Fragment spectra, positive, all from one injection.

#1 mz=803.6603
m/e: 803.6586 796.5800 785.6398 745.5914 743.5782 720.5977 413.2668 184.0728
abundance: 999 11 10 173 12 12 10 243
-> Ion formula probably C45H92N2O7P+. A better scan would help confirm this. Eluted at 413 s.
Assigned peaks: m/z 803.6586 precursor | m/z 745.5914 C41H82N2O7P+ (loss of C4H10) | m/z 184.0728 C5H15NO4P+

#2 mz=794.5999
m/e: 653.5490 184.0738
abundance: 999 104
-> Ion formula probably C46H85NO7P+. A better scan would help confirm this. Eluted at 417 s.
Assigned peaks: m/z 184.0738 C5H15NO4P+

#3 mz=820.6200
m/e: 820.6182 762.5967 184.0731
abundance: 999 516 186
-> Likely formula C48H86NO7P ([M+H]+, ion C48H87NO7P+). Class: Glycerophospholipids. Eluted at 425 s.
Assigned peaks: m/z 820.6182 precursor | m/z 762.5967 C46H83O6P+• | m/z 184.0731 C5H15NO4P+

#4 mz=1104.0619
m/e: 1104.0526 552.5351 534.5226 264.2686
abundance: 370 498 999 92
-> Ion formula probably C70H139N2O6+. Some main peaks are unassigned, so the spectrum may be mixed. Eluted at 428 s.

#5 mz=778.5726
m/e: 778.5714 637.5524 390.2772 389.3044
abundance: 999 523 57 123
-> The ion is C45H81NO7P+. Eluted at 429 s.

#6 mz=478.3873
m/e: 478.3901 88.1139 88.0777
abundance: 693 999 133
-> Ion formula probably C29H52NO4+. A better scan would help confirm this. Some main peaks are unassigned, so the spectrum may be mixed. Eluted at 439 s.

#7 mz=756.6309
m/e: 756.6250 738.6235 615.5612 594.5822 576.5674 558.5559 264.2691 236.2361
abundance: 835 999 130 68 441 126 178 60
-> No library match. No formula scored well. Mass differences fit H2O to 738.6235, C6H12O6 to 576.5674. Eluted at 439 s.

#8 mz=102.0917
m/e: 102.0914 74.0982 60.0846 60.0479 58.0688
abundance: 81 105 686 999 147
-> Ion formula probably C5H12NO+. Eluted at 444 s.

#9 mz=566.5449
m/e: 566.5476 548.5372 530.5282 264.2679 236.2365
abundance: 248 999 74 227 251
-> A weak lead: Cer 36:1;O2, C36H71NO3, [M+H]+. Eluted at 445 s.
Assigned peaks: m/z 566.5476 precursor | m/z 548.5372 C36H70NO2+ (loss of H2O) | m/z 530.5282 C36H68NO+ (loss of 2 H2O) | m/z 264.2679 C18H34N+ | m/z 236.2365 C16H30N+

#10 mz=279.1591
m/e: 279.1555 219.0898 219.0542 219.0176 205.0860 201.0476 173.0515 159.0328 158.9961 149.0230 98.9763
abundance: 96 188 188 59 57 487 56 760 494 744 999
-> Ion formula probably C16H23O4+. Possibly formed in the source. Some main peaks are unassigned, so the spectrum may be mixed. Eluted at 449 s.

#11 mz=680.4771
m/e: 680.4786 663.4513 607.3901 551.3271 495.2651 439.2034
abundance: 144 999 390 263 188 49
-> [M+NH4]+ of C42H63O4P, probably Tris(2,4-di-tert-butylphenyl)phosphate, CC(C)(C)c1ccc(OP(=O)(Oc2ccc(C(C)(C)C)cc2C(C)(C)C)Oc2ccc(C(C)(C)C)cc2C(C)(C)C)c(C(C)(C)C)c1. Eluted at 452 s.
Assigned peaks: m/z 680.4786 precursor | m/z 663.4513 C42H64O4P+ (loss of NH3) | m/z 607.3901 C38H56O4P+ (loss of C4H11N) | m/z 551.3271 C34H48O4P+ (loss of C8H19N) | m/z 495.2651 C30H40O4P+ (loss of C12H27N) | m/z 439.2034 C26H32O4P+
Candidates for C42H63O4P [M+NH4]+, with the chance of each: Tris(2,4-di-tert-butylphenyl)phosphate, CC(C)(C)c1ccc(OP(=O)(Oc2ccc(C(C)(C)C)cc2C(C)(C)C)Oc2ccc(C(C)(C)C)cc2C(C)(C)C)c(C(C)(C)C)c1 (73%) | tris(3,5-ditert-butylphenyl) phosphate, CC(C)(C)c1cc(OP(=O)(Oc2cc(C(C)(C)C)cc(C(C)(C)C)c2)Oc2cc(C(C)(C)C)cc(C(C)(C)C)c2)cc(C(C)(C)C)c1 (4%) | something else (23%)

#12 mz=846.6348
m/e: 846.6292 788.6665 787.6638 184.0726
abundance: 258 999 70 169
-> Ion formula probably C48H90NNaO7P+. A better scan would help confirm this. Some main peaks are unassigned, so the spectrum may be mixed. Eluted at 455 s.

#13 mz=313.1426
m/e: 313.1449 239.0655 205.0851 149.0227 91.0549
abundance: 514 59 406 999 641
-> Likely Benzyl butyl phthalate, CCCCOC(=O)c1ccccc1C(=O)OCc1ccccc1 or a close isomer (C19H20O4, [M+H]+). Class: Benzene and substituted derivatives. Eluted at 457 s.
Assigned peaks: m/z 313.1449 precursor | m/z 205.0851 C12H13O3+ (loss of C7H8O) | m/z 149.0227 C8H5O3+ (loss of C11H16O) | m/z 91.0549 C7H7+
Candidates for C19H20O4 [M+H]+, with the chance of each: Benzyl butyl phthalate, CCCCOC(=O)c1ccccc1C(=O)OCc1ccccc1 (45%) | something else (55%)

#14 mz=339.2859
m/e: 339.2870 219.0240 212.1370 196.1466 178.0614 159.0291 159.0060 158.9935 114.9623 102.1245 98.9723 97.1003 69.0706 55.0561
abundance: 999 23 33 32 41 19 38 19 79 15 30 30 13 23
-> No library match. No formula scored well. By mass alone: 97.1003 C7H13+, 69.0706 C5H9+. Eluted at 457 s.

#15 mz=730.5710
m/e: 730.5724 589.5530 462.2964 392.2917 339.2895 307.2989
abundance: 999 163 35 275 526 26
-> A weak lead: PE O-36:2, C41H80NO7P, [M+H]+. Eluted at 457 s.
Assigned peaks: m/z 730.5724 precursor | m/z 589.5530 C39H73O3+ (loss of C2H8NO4P) | m/z 462.2964 C23H45NO6P+ | m/z 392.2917 C20H43NO4P+ | m/z 339.2895 C21H39O3+ | m/z 307.2989 C21H39O+

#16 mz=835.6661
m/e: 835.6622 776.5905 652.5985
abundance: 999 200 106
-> Lipid SM 42:2;O2 (C47H93N2O6P, [M+Na]+); chains and positions are not fixed. Eluted at 460 s.
Assigned peaks: m/z 835.6622 precursor | m/z 776.5905 C44H84NNaO6P+ (loss of C3H9N)

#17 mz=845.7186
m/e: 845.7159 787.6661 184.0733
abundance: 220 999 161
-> Ion formula probably C48H97N2O9+. Another ion of the same compound would help confirm this. Eluted at 461 s.
Assigned peaks: m/z 845.7159 precursor | m/z 787.6661 C46H91O9+ (loss of C2H6N2) | m/z 184.0733 C9H12O4+•

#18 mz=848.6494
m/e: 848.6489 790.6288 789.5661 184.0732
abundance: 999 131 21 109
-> Ion formula probably C50H91NO7P+. Eluted at 461 s.
Assigned peaks: m/z 848.6489 precursor | m/z 790.6288 C48H87O6P+• | m/z 184.0732 C5H15NO4P+

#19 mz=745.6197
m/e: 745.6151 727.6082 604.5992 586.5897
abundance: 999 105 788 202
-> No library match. Candidate ion formulas, none certain: C42H86N2O6P+ (96% of fragment height). The first would be C42H85N2O6P as [M+H]+. If C42H86N2O6P+: main product ions: 727.6082 C42H84N2O5P+, 586.5897 C40H76NO+. Mass differences fit H2O to 727.6082, C2H8NO4P to 604.5992. Eluted at 464 s.

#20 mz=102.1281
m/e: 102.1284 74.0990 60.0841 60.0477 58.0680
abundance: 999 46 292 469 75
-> Ion formula probably C6H16N+. Eluted at 465 s.

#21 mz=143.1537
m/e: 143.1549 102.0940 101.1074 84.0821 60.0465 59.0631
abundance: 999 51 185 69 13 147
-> Likely formula C8H18N2 ([M+H]+, ion C8H19N2+). Eluted at 465 s.

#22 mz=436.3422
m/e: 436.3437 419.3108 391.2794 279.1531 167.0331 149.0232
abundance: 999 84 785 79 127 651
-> Ion formula probably C26H46NO4+. A better scan would help confirm this. Eluted at 465 s.

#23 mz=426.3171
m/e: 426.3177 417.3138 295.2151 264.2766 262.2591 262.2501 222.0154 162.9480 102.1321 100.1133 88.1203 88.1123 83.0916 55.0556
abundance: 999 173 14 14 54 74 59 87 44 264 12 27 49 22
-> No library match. No formula scored well. By mass alone: 100.1133 C6H14N+, 88.1123 C5H14N+. Eluted at 470 s.

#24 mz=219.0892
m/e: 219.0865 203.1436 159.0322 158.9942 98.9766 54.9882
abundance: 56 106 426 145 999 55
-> Reads as metal adduct ion. Eluted at 475 s.

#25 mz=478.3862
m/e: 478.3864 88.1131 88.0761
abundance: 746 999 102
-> Ion formula probably C29H52NO4+. Class: Steroids and steroid derivatives. Eluted at 475 s.
Assigned peaks: m/z 478.3864 precursor | m/z 88.1131 C5H14N+ | m/z 88.0761 C4H10NO+

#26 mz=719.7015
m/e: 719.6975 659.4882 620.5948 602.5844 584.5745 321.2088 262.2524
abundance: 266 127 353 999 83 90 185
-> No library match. Candidate ion formulas, none certain: C46H91N2O3+ (78% of fragment height). The first would be C46H90N2O3 as [M+H]+. If C46H91N2O3+: assigned ions: 620.5948 C40H78NO3+, 602.5844 C40H76NO2+, 262.2524 C18H32N+. Eluted at 481 s.

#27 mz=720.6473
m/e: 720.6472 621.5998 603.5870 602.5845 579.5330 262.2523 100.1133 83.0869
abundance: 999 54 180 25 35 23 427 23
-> Likely formula C45H85NO5 ([M+H]+, ion C45H86NO5+). Eluted at 482 s.
Assigned peaks: m/z 720.6472 precursor | m/z 621.5998 C44H77O+ (loss of CH9NO4) | m/z 603.5870 C44H75+ (loss of CH11NO5) | m/z 602.5845 C40H76NO2+ (loss of C5H10O3) | m/z 579.5330 C37H71O4+ (loss of C8H15NO) | m/z 262.2523 C18H32N+ | m/z 100.1133 C6H14N+
Candidates for C45H85NO5 [M+H]+, with the chance of each: CCCCCCCCC=CCCCCCCCC(=O)OCC(COCCN(CC)CC)OC(=O)CCCCCCCC=CCCCCCCCC (25%) | something else (75%)

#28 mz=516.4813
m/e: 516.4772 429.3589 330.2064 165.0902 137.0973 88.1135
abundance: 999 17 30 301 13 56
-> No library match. Candidate ion formulas, none certain: C31H66NO2S+ (57% of fragment height). Eluted at 482 s.

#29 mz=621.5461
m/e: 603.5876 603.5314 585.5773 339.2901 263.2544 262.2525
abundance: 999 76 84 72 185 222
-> Ion formula probably C39H73O5+. Some main peaks are unassigned, so the spectrum may be mixed. Eluted at 483 s.

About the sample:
Organism: Homo sapiens
Sample: treatment: peak exercise; material: plasma; clinical group: healthy control; method: reversed-phase LC-MS, positive mode, QTOF
Title: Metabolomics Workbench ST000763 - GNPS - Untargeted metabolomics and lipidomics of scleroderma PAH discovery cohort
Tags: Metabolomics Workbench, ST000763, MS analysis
